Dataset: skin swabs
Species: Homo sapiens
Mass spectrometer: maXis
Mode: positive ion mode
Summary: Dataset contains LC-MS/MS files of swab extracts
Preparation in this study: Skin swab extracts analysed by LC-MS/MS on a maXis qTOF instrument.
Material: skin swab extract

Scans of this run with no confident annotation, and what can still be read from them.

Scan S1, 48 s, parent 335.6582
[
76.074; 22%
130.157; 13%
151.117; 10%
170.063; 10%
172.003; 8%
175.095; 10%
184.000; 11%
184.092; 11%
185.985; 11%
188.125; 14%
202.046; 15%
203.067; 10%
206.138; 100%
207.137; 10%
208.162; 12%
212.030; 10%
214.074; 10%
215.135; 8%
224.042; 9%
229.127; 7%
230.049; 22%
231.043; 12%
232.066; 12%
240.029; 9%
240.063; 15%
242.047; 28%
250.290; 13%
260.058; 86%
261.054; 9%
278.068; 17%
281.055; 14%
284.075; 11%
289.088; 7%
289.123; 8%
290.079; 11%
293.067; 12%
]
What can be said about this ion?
Low-mass fragments fit 130.157 C8H20N+, 76.074 C3H10NO+. Formula: undetermined. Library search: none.

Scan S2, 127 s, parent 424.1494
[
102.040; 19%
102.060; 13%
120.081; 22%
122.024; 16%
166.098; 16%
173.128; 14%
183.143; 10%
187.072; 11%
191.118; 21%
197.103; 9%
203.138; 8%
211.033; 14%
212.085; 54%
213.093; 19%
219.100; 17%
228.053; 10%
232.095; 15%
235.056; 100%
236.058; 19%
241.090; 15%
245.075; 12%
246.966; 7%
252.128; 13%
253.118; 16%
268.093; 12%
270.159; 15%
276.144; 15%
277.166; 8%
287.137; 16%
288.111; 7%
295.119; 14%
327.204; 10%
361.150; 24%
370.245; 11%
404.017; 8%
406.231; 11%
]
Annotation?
Tentative formulas, best first: C22H22N3O6+ (95% of fragment height). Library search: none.

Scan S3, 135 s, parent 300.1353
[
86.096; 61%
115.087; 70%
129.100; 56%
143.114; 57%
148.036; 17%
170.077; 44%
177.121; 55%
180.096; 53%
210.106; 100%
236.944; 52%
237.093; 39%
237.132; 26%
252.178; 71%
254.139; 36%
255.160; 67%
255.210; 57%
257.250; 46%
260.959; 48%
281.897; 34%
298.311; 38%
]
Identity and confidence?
Low-mass fragments fit 115.087 C5H11N2O+, 86.096 C5H12N+. Formula: undetermined. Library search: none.

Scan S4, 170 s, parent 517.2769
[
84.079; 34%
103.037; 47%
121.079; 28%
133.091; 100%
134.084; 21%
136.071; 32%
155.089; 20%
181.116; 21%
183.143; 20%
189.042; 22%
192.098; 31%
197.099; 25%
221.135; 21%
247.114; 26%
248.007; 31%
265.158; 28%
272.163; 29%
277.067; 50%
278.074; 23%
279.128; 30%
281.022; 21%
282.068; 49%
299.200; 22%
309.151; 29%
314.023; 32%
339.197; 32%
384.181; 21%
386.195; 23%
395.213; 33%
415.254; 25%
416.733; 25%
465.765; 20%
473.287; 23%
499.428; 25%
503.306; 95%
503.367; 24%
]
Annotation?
Neutral losses: CO2 to 473.287. Low-mass fragments fit 84.079 C5H10N+. Formula: undetermined. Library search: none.

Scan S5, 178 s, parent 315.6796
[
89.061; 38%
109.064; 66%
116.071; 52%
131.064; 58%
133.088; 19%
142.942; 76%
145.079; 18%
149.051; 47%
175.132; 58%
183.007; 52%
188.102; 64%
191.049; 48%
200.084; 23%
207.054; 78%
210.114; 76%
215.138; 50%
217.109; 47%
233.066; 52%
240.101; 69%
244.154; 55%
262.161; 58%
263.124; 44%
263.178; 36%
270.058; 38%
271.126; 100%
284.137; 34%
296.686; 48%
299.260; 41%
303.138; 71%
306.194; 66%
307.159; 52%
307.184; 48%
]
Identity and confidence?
Low-mass fragments fit 89.061 C4H9O2+. Formula: undetermined. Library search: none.

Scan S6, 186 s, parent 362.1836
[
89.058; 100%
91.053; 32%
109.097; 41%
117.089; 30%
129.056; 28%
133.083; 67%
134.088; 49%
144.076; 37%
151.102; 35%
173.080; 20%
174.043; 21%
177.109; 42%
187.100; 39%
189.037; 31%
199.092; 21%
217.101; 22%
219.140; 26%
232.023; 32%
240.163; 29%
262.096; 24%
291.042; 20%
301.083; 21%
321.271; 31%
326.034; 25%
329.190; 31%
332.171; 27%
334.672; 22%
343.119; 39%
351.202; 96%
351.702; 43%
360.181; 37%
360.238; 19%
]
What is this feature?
Neutral losses: CH2O to 332.171. Low-mass fragments fit 89.058 C4H9O2+. Formula: undetermined. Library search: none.

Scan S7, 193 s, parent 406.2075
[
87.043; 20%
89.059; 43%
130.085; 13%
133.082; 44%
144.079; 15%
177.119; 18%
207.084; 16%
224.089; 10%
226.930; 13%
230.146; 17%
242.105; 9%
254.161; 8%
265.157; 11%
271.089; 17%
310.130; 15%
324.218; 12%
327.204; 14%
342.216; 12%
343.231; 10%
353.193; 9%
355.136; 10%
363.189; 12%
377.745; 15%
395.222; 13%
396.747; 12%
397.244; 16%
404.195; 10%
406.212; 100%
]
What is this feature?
Low-mass fragments fit 89.059 C4H9O2+, 87.043 C4H7O2+. Formula: undetermined. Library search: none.

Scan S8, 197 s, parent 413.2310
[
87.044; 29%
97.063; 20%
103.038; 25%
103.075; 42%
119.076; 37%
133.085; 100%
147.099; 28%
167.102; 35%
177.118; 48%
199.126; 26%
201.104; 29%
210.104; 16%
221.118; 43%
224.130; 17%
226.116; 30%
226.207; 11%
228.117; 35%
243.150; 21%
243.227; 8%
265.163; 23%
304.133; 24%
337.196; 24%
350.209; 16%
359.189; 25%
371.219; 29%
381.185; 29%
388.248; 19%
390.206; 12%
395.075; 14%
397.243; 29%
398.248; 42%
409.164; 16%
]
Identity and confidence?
Neutral losses: C2H2O to 371.219. Low-mass fragments fit 103.038 C4H7O3+, 87.044 C4H7O2+. Formula: undetermined. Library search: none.

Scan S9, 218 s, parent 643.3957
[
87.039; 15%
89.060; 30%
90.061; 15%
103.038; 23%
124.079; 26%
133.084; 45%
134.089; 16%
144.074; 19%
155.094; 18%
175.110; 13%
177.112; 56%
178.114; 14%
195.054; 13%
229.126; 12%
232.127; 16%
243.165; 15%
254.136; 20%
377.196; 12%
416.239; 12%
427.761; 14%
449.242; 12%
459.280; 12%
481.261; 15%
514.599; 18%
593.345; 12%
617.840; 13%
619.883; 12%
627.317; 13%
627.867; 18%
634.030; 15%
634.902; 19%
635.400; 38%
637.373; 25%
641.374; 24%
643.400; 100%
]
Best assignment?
Low-mass fragments fit 103.038 C4H7O3+, 89.060 C4H9O2+. Formula: undetermined. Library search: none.

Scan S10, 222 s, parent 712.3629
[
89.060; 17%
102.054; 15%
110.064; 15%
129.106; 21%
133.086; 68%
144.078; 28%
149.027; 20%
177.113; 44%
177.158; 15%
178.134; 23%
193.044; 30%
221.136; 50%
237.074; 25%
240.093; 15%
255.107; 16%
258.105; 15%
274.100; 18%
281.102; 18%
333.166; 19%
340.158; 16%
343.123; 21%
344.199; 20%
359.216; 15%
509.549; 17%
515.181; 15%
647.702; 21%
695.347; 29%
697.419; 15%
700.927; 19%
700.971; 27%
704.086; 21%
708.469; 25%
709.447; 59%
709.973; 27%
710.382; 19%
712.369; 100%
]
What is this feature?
Low-mass fragments fit 102.054 C4H8NO2+, 89.060 C4H9O2+. Formula: undetermined. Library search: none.

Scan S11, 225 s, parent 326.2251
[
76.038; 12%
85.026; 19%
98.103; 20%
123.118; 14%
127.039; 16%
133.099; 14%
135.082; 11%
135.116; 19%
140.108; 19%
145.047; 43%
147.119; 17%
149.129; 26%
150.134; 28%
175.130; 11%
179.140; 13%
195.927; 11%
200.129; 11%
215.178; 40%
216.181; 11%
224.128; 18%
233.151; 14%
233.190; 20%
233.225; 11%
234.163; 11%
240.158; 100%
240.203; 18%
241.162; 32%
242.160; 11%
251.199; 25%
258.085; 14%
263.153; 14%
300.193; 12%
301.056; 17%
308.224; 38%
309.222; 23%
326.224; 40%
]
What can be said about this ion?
Low-mass fragments fit 123.118 C9H15+, 76.038 C2H6NO2+. Formula: undetermined. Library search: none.

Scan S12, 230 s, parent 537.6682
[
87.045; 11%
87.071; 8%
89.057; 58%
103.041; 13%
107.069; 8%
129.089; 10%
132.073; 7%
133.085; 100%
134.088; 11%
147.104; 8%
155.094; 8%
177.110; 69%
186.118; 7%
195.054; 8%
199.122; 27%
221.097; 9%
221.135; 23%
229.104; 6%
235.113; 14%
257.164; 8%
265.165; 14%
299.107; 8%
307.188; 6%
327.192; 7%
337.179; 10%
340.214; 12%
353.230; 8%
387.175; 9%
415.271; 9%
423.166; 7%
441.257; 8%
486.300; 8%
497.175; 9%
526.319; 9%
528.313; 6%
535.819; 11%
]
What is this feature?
Low-mass fragments fit 107.069 C4H11O3+, 87.045 C4H7O2+. Formula: undetermined. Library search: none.

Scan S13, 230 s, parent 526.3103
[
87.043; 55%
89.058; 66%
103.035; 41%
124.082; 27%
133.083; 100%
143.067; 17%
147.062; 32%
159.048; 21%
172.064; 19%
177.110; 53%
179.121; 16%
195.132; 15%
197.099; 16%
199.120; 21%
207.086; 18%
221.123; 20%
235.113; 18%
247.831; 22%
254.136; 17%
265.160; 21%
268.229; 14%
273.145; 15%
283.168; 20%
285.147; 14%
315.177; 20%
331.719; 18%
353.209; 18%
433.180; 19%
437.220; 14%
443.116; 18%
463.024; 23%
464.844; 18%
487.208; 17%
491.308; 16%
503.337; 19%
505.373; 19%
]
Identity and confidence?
Low-mass fragments fit 89.058 C4H9O2+, 87.043 C4H7O2+. Formula: undetermined. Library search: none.

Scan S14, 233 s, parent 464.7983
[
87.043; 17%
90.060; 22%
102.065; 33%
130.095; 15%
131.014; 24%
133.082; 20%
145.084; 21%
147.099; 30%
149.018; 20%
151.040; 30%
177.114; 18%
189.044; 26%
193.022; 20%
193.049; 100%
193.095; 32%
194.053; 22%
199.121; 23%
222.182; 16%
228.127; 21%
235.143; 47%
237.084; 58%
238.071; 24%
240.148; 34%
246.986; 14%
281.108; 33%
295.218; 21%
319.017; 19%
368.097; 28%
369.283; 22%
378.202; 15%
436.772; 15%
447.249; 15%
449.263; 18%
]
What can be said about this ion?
Low-mass fragments fit 130.095 C5H12N3O+, 87.043 C4H7O2+. Formula: undetermined. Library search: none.

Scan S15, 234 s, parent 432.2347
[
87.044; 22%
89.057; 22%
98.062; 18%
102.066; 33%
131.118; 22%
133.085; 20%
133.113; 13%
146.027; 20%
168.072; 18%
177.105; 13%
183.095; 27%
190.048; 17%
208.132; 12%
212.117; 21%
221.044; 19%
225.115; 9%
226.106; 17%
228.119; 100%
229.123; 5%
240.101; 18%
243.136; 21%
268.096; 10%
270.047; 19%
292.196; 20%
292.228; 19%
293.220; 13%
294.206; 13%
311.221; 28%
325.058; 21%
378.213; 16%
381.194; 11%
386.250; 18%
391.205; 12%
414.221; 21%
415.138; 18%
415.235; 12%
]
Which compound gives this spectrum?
Neutral losses: H2O to 414.221. Low-mass fragments fit 98.062 C5H8NO+, 87.044 C4H7O2+. Tentative formulas, best first: C19H34N3O8+ (78% of fragment height). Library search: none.

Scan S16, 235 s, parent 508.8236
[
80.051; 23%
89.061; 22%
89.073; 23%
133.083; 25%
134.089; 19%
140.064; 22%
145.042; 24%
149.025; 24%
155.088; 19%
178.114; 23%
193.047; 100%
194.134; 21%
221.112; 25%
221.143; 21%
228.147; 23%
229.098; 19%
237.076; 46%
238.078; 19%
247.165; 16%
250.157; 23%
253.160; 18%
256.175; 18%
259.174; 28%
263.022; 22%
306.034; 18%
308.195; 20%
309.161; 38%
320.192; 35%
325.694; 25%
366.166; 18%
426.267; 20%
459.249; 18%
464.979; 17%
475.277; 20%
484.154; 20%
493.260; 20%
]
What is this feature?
Low-mass fragments fit 89.061 C4H9O2+, 80.051 C5H6N+. Formula: undetermined. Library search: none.
